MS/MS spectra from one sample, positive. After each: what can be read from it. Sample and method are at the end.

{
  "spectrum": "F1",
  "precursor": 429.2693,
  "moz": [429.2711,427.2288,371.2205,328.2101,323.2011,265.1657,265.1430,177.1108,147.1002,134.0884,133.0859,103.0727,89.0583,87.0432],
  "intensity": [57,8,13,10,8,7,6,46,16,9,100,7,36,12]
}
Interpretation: The ion is C19H41O10+. RT 2.6 min.

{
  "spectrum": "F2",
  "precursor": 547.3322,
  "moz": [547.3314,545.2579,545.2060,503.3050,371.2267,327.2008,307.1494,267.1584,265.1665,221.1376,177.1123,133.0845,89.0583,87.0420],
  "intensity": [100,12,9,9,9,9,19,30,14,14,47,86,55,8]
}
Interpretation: The ion is C24H51O13+. RT 2.7 min.

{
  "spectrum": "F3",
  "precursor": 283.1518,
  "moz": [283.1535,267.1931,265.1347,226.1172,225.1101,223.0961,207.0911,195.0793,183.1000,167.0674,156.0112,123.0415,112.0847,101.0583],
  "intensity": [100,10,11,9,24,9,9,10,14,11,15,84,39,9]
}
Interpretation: Not annotated. RT 2.7 min.

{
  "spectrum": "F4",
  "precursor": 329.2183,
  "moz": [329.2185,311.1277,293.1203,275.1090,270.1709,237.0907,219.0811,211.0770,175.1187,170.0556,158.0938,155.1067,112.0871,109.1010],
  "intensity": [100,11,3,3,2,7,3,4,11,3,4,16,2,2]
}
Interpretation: Likely formula C15H28N4O4 ([M+H]+, ion C15H29N4O4+). (p = 0.89). RT 2.7 min.
Annotated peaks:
  m/z 175.1187 C6H15N4O2+
  m/z 170.0556 C6H8N3O3+
  m/z 155.1067 C9H15O2+
  m/z 112.0871 C5H10N3+
  m/z 109.1010 C8H13+

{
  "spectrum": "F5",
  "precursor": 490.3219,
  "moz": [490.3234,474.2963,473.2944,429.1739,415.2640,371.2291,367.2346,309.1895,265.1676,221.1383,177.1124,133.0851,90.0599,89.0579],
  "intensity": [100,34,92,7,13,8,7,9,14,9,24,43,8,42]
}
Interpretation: Ion formula probably C21H48NO11+. Another ion of the same compound would help confirm this. (p = 0.84). RT 2.7 min.
Annotated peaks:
  m/z 490.3234 C21H48NO11+ (precursor)
  m/z 473.2944 C21H45O11+ (NH3 lost)
  m/z 265.1676 C15H23NO3+•
  m/z 221.1383 C10H21O5+
  m/z 133.0851 C6H13O3+

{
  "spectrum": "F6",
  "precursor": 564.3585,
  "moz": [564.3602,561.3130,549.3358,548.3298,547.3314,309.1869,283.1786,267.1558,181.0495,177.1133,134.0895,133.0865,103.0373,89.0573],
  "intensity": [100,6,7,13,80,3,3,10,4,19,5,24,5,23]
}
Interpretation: Likely dodecaethylene glycol, OCCOCCOCCOCCOCCOCCOCCOCCOCCOCCOCCOCCO (C24H50O13, [M+NH4]+). A better scan would help confirm this. (p = 0.78). RT 2.7 min.
Annotated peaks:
  m/z 564.3602 C24H54NO13+ (precursor)
  m/z 547.3314 C24H51O13+ (NH3 lost)
  m/z 181.0495 C9H9O4+
  m/z 133.0865 C6H13O3+
Ranked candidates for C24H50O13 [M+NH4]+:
  dodecaethylene glycol, OCCOCCOCCOCCOCCOCCOCCOCCOCCOCCOCCOCCO, p=78%
  COC(COCCOCCOCCOCCOCCOCCOCCOCCOCCOCCO)OC, p=4%
  not listed, p=18%

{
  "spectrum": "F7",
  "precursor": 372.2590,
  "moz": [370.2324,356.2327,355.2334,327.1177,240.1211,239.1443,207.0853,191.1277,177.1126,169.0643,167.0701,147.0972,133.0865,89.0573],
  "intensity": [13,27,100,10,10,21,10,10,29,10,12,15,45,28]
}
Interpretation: Likely formula C16H34O8 ([M+NH4]+, ion C16H38NO8+). A better scan would help confirm this. (p = 0.92). RT 2.6 min.
Annotated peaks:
  m/z 355.2334 C16H35O8+ (NH3 lost)
  m/z 191.1277 C9H19O4+
  m/z 167.0701 C9H11O3+
  m/z 133.0865 C6H13O3+
Ranked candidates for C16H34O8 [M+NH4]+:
  COCCOCCOCCOCCOCCOCCOCCOC, p=30%
  CCOCCOCCOCCOCCOCCOCCOCCO, p=3%
  not listed, p=67%

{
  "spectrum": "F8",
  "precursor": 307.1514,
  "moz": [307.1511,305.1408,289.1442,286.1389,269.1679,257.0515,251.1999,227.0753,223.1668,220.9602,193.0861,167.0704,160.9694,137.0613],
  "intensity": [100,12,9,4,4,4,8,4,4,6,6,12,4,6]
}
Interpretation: Ion formula probably C15H24NaO5+. RT 2.6 min.

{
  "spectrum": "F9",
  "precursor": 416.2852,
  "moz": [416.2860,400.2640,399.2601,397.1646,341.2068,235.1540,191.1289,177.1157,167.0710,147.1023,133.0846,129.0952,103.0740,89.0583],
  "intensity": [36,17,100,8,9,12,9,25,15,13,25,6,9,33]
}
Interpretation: Ion formula probably C18H42NO9+. Another ion of the same compound would help confirm this. RT 2.7 min.

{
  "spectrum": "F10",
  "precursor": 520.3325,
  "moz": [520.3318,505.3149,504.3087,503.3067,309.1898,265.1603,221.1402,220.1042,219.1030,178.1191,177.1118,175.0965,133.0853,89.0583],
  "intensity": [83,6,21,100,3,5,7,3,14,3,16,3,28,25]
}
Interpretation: Likely undecaethylene glycol, OCCOCCOCCOCCOCCOCCOCCOCCOCCOCCOCCO (C22H46O12, [M+NH4]+). (p = 0.86). RT 2.6 min.
Annotated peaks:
  m/z 520.3318 C22H50NO12+ (precursor)
  m/z 503.3067 C22H47O12+ (NH3 lost)
  m/z 219.1030 C16H13N+•
  m/z 133.0853 C6H13O3+
Ranked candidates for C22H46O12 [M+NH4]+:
  undecaethylene glycol, OCCOCCOCCOCCOCCOCCOCCOCCOCCOCCOCCO, p=86%
  not listed, p=14%

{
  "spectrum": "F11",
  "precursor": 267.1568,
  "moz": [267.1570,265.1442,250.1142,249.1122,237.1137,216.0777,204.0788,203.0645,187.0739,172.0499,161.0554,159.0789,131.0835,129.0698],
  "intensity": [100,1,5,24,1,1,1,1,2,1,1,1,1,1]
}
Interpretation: Ion formula probably C13H24NaO4+. A better scan would help confirm this. RT 2.7 min.

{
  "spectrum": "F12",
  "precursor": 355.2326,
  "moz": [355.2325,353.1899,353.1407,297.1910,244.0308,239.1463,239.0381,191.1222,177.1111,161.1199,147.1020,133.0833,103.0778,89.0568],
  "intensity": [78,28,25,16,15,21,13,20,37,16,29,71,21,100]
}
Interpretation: Ion formula probably C16H35O8+. Another ion of the same compound would help confirm this. Much of the strong signal is not assigned to this ion. RT 2.6 min.

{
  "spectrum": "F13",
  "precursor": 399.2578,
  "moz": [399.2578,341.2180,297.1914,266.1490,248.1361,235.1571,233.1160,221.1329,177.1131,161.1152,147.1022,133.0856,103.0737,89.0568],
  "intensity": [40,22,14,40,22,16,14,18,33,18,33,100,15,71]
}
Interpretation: Ion formula probably C18H39O9+. A better scan would help confirm this. RT 2.7 min.

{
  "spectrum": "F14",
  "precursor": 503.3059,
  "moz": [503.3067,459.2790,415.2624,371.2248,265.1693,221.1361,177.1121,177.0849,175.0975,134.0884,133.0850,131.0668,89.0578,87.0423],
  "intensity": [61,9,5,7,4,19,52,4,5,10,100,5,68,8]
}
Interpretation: Likely undecaethylene glycol, OCCOCCOCCOCCOCCOCCOCCOCCOCCOCCOCCO (C22H46O12, [M+H]+). Likely class: Organooxygen compounds. A better scan would help confirm this. (p = 0.78). RT 2.6 min.
Annotated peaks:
  m/z 503.3067 C22H47O12+ (precursor)
  m/z 459.2790 C20H43O11+ (C2H4O lost)
  m/z 133.0850 C6H13O3+
Ranked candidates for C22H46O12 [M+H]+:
  undecaethylene glycol, OCCOCCOCCOCCOCCOCCOCCOCCOCCOCCOCCO, p=78%
  not listed, p=22%

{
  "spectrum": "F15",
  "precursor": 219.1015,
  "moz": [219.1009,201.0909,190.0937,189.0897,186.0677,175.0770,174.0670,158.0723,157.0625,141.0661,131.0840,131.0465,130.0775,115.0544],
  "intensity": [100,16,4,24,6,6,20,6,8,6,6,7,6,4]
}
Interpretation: The ion is C13H15O3+. A better scan would help confirm this. RT 2.6 min.
